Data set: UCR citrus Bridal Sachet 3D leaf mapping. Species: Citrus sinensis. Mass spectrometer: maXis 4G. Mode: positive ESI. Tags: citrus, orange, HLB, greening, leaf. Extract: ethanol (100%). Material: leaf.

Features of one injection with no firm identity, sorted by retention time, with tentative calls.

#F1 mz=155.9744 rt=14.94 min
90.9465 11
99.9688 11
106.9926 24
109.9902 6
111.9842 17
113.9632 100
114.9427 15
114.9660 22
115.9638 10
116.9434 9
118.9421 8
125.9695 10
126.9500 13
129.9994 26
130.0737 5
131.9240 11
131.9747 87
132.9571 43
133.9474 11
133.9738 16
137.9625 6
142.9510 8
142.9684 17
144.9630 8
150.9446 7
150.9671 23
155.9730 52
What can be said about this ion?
Reads as inorganic or metal-containing ion.

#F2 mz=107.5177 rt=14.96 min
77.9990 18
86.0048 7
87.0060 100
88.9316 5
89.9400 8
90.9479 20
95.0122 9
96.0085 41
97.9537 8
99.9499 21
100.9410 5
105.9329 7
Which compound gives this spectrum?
Not annotated.

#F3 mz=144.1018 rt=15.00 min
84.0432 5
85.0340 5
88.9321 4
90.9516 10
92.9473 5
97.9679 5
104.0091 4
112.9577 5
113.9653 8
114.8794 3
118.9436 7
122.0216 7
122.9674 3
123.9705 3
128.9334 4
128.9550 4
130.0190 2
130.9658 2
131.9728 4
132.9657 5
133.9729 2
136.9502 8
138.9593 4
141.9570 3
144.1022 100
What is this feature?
Tentative composition C7H14NO2+.

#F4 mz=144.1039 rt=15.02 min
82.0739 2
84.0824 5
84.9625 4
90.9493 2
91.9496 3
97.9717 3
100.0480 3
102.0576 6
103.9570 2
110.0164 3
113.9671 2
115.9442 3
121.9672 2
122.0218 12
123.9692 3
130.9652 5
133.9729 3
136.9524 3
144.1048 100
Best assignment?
Neutral losses: C3H6 to 102.0576, C2H4O2 to 84.0824.
